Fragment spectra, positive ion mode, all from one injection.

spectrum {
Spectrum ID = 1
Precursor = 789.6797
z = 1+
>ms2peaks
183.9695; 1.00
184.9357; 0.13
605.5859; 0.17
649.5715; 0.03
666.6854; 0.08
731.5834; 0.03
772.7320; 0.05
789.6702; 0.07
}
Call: Best ion formula, uncertain: C45H94N2O6P+. This ion alone may not settle the call. Some main peaks are unassigned, so the spectrum may be mixed. Retention 62.6 min.

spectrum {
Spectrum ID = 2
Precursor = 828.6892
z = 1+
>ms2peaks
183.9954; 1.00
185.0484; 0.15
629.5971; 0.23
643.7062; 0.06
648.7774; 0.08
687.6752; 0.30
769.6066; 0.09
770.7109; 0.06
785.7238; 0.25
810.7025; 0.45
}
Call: Best ion formula, uncertain: C48H94NO9+. This scan alone may not settle the call. Some main peaks are unassigned, so the spectrum may be mixed. Retention 62.7 min.

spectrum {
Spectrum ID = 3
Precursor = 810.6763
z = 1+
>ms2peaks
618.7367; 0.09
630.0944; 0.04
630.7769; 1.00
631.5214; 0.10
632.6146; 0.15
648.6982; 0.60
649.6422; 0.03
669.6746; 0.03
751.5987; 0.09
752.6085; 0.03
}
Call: Best ion formula, uncertain: C48H92NO8+. Some main peaks are unassigned, so the spectrum may be mixed. Retention 62.7 min.

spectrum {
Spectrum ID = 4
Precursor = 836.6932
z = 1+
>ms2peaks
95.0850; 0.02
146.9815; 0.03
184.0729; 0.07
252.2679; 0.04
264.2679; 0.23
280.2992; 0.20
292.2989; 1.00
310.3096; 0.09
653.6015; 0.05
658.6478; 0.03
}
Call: Peaks explained: 292.2989 C20H38N+, 264.2679 C18H34N+. A weak lead: HexCer 44:3;O2, C50H93NO8, [M+H]+. Retention 62.7 min.

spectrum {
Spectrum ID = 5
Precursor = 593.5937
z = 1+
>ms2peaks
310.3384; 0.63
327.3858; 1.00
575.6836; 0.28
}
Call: Best ion formula, uncertain: C38H77N2O2+. This scan alone may not settle the call. Retention 62.8 min.

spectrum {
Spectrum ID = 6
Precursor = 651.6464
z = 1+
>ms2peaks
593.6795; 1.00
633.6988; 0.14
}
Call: Likely inorganic or metal-containing ion. This scan alone may not settle the call. Retention 62.8 min.

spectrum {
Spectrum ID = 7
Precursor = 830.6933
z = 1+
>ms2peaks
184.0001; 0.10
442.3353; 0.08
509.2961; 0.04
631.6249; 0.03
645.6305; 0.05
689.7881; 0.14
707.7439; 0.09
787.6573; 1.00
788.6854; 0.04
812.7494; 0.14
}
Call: Ion C48H97NO7P+, likely [M+H]+ of C48H96NO7P; structure open. This scan alone may not settle the call. Retention 62.8 min.

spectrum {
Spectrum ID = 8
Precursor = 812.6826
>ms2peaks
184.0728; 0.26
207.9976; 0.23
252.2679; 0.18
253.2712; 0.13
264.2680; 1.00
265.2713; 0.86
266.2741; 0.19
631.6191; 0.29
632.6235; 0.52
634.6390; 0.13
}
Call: Losses from the precursor: C6H12O6 to 632.6235. Retention 63.0 min.

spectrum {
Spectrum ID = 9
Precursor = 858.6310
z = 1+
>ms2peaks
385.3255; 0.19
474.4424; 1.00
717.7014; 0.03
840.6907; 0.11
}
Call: A weak lead: PE 46:6, C51H90NO8P, [M+H-H2O]+. Retention 63.0 min.

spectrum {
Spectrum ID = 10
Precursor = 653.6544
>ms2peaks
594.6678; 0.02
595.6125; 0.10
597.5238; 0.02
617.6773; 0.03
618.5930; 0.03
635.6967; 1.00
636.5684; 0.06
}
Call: Likely inorganic or metal-containing ion. Retention 63.0 min.

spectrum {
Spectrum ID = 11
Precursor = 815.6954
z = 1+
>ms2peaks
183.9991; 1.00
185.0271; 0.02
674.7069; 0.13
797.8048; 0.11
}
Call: A weak lead: SM 42:1;O2, C47H95N2O6P, [M+H]+. Retention 63.1 min.

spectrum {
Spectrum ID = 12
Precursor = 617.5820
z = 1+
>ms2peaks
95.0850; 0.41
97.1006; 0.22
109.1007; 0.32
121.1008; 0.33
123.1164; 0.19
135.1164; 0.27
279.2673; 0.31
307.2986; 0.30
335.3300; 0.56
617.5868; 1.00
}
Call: Best ion formula, uncertain: C41H77O3+. This scan alone may not settle the call. Retention 63.2 min.

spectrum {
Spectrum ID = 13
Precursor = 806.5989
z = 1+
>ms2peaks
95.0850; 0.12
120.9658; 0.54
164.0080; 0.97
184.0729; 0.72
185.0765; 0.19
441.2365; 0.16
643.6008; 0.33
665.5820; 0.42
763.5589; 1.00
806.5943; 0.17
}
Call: Losses from the precursor: C2H8NO4P to 665.5820. Fragments: 763.5589 C43H81NaO7P+, 441.2365 C21H39NaO6P+, 164.0080 C2H8NNaO4P+. Best ion formula, uncertain: C45H86NNaO7P+. Likely class: Glycerophospholipids. Retention 63.3 min.

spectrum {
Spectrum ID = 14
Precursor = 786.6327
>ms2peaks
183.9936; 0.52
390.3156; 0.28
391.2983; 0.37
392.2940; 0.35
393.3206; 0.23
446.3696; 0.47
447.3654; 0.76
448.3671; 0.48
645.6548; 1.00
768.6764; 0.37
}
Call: Main product ions: 645.6548 C44H85O2+, 392.2940 C27H38NO+, 391.2983 C28H39O+. A weak lead: PE O-40:2, C45H88NO7P, [M+H]+. Retention 63.3 min.

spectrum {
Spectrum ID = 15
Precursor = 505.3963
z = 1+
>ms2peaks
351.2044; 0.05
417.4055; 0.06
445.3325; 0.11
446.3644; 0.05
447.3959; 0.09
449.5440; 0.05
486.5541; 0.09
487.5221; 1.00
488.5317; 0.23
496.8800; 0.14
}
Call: Best ion formula, uncertain: C30H53N2O4+. This scan alone may not settle the call. Retention 63.3 min.

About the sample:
Organism: Homo sapiens
Instrument: LTQ Orbitrap Velos
Study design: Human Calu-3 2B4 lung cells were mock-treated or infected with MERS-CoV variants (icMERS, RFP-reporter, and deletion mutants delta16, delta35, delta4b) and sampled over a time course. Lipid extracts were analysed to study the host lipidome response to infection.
Time: 24 hours
Material: Calu-3 2B4 cells
Method: lipidomics, positive mode
Treatment: mock infection
Study: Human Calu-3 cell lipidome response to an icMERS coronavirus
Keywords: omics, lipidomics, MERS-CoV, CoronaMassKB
